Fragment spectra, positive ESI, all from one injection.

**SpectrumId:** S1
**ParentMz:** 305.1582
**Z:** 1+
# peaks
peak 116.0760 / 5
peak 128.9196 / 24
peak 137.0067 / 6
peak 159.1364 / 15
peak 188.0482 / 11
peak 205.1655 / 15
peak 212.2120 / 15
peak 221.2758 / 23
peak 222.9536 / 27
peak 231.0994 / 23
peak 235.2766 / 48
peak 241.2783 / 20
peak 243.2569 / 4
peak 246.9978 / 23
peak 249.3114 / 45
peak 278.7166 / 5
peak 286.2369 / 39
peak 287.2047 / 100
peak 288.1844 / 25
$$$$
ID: Ion formula probably C12H26NaO7+. Another ion of the same compound would help confirm this. Much of the strong signal is not assigned to this ion. Retention time: 2.6 min.

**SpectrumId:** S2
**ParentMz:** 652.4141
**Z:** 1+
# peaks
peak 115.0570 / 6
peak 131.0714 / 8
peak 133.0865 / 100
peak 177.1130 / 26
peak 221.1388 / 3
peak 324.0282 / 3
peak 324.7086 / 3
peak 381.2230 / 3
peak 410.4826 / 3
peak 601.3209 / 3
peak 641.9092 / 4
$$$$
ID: [M+NH4]+ of C28H58O15, probably HO-PEG14-OH, OCCOCCOCCOCCOCCOCCOCCOCCOCCOCCOCCOCCOCCOCCO. Class: Organooxygen compounds. (p = 0.79). Retention time: 2.3 min.
Chance of each structure for C28H58O15 [M+NH4]+: HO-PEG14-OH, OCCOCCOCCOCCOCCOCCOCCOCCOCCOCCOCCOCCOCCOCCO, p=0.79; other, p=0.21
Peak formulas, by exact mass: m/z 177.1130 C8H17O4+ (piece *CCOCCOCCOCCO); m/z 133.0865 C6H13O3+ (piece *CCOCCOCCO); m/z 131.0714 C6H11O3+

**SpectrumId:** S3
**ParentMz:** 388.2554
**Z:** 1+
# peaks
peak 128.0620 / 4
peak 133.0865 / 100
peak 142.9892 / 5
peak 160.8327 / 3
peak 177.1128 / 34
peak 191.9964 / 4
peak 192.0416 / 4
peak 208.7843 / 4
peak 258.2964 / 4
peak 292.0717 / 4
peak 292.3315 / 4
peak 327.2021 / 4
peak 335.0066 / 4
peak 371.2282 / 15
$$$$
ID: [M+NH4]+ of C16H34O9, probably Octaethylene glycol, OCCOCCOCCOCCOCCOCCOCCOCCO. Class: Organooxygen compounds. (p = 0.89). Retention time: 2.3 min.
Chance of each structure for C16H34O9 [M+NH4]+: Octaethylene glycol, OCCOCCOCCOCCOCCOCCOCCOCCO, p=0.89; other, p=0.11
Peak formulas, by exact mass: m/z 371.2282 C16H35O9+ loss of NH3; m/z 327.2021 C14H31O8+ (piece *OCCOCCOCCOCCOCCOCCOCCO); m/z 177.1128 C8H17O4+ (piece *CCOCCOCCOCCO); m/z 133.0865 C6H13O3+ (piece *CCOCCOCCO)

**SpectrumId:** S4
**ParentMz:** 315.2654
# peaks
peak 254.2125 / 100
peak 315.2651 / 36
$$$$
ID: Tentative formulas, best first: C17H35N2O3+ (score 0.49, explains 62%). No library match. Retention time: 2.8 min.

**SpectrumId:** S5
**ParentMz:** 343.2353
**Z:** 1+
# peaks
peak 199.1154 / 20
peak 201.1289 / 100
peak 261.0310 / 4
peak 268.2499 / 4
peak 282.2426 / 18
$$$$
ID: Tentative formulas, best first: C16H31N4O4+ (score 0.13, explains 50%). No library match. Retention time: 2.8 min.

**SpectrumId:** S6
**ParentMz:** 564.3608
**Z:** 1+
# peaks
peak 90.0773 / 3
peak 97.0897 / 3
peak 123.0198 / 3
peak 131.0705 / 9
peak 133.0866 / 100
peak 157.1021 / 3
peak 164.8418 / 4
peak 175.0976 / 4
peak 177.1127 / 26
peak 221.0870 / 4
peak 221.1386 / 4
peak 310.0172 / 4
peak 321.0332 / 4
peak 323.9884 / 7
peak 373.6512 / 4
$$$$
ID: [M+NH4]+ of C24H50O13, probably dodecaethylene glycol, OCCOCCOCCOCCOCCOCCOCCOCCOCCOCCOCCOCCO. Class: Organooxygen compounds. (p = 0.89). Retention time: 2.3 min.
Chance of each structure for C24H50O13 [M+NH4]+: dodecaethylene glycol, OCCOCCOCCOCCOCCOCCOCCOCCOCCOCCOCCOCCO, p=0.89; other, p=0.11
Peak formulas, by exact mass: m/z 221.1386 C10H21O5+ (piece *CCOCCOCCOCCOCCO); m/z 177.1127 C8H17O4+ (piece *CCOCCOCCOCCO); m/z 175.0976 C8H15O4+; m/z 133.0866 C6H13O3+ (piece *CCOCCOCCO); m/z 131.0705 C6H11O3+

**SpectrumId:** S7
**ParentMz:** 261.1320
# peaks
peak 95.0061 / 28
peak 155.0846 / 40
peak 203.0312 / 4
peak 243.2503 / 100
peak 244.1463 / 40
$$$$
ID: Ion formula probably C10H22NaO6+. This scan alone may not settle the call. Much of the strong signal is not assigned to this ion. Retention time: 2.7 min.

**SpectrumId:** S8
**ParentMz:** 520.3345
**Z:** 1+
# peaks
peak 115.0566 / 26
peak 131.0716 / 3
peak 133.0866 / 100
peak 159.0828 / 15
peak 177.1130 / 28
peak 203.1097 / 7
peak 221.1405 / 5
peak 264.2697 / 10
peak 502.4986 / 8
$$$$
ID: [M+NH4]+ of C22H46O12, probably undecaethylene glycol, OCCOCCOCCOCCOCCOCCOCCOCCOCCOCCOCCO. Class: Organooxygen compounds. (p = 0.80). Retention time: 2.5 min.
Chance of each structure for C22H46O12 [M+NH4]+: undecaethylene glycol, OCCOCCOCCOCCOCCOCCOCCOCCOCCOCCOCCO, p=0.80; other, p=0.20
Peak formulas, by exact mass: m/z 264.2697 C18H34N+; m/z 177.1130 C8H17O4+ (piece *CCOCCOCCOCCO); m/z 133.0866 C6H13O3+ (piece *CCOCCOCCO)

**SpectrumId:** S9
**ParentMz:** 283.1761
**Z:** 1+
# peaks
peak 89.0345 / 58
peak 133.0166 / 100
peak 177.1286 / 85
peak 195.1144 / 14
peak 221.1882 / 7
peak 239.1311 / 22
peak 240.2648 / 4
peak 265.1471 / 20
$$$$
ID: The ion is C12H27O7+. This scan alone may not settle the call. Much of the strong signal is not assigned to this ion. Retention time: 2.4 min.

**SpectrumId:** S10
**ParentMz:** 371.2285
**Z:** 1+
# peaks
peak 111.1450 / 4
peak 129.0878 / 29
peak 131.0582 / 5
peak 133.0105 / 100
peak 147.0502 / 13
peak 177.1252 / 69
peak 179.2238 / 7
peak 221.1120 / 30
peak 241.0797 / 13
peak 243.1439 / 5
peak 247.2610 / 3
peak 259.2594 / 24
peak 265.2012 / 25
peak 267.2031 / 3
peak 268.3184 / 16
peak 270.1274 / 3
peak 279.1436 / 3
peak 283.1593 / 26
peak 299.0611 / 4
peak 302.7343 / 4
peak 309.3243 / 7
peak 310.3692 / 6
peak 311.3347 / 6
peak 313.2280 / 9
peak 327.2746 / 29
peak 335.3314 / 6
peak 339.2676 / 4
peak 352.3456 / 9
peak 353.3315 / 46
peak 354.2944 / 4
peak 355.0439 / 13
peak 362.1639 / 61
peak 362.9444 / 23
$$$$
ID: The ion is C16H35O9+. This scan alone may not settle the call. Much of the strong signal is not assigned to this ion. Retention time: 2.4 min.

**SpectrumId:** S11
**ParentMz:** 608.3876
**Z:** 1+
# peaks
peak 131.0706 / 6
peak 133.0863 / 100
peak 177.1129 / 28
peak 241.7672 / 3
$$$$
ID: [M+NH4]+ of C26H54O14, probably HO-PEG13-OH, OCCOCCOCCOCCOCCOCCOCCOCCOCCOCCOCCOCCOCCO. This scan alone may not settle the call. (p = 0.73). Retention time: 2.3 min.
Chance of each structure for C26H54O14 [M+NH4]+: HO-PEG13-OH, OCCOCCOCCOCCOCCOCCOCCOCCOCCOCCOCCOCCOCCO, p=0.73; other, p=0.27
Peak formulas, by exact mass: m/z 177.1129 C8H17O4+ (piece *CCOCCOCCOCCO); m/z 133.0863 C6H13O3+ (piece *CCOCCOCCO); m/z 131.0706 C6H11O3+

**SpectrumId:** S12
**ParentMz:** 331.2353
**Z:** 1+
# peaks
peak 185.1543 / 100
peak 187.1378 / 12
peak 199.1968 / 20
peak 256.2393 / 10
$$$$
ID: Tentative formulas, best first: C15H31N4O4+ (score 0.19, explains 53%). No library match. Retention time: 2.8 min.

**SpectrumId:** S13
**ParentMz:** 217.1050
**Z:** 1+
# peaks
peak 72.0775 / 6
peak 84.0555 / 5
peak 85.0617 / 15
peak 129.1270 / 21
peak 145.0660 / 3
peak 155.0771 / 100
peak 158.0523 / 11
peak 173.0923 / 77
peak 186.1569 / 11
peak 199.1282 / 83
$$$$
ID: Mass differences fit C5H8O4 to 85.0617. Low-mass fragments fit 173.0923 C7H13N2O3+. Formula: undetermined. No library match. Retention time: 2.7 min.

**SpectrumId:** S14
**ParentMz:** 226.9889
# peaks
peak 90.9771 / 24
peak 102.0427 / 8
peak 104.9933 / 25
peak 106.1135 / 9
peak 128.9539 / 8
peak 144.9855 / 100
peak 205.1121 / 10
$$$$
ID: Reads as inorganic or metal-containing ion. (p = 0.80). Retention time: 2.8 min.

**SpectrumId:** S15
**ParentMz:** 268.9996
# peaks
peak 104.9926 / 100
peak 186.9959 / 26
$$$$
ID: Likely salt cluster ion: C6H9O6Na4+. (p = 0.97). Retention time: 2.7 min.

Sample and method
Sample origin: Homo sapiens
Acquired on: LTQ Orbitrap Velos
Study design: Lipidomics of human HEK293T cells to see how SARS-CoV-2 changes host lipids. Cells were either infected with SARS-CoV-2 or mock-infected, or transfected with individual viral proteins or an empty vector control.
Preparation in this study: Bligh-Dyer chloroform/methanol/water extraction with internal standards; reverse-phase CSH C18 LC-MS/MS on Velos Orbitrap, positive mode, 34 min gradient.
Material: cells
Treatment: viral protein NSP10 plasmid
Time: 48 h
Strain: HEK293T
Study: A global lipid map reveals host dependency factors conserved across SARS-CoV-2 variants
Tags: SARS-CoV-2, coronavirus, COVID-19, lipidomics, triacylglycerol, lipid droplets
